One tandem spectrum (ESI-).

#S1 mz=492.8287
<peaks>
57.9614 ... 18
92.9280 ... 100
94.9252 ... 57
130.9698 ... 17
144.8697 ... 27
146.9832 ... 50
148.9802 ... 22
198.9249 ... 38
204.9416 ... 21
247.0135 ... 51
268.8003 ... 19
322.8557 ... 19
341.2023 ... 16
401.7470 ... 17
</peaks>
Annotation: Reads as inorganic or metal-containing ion. (p = 0.65).
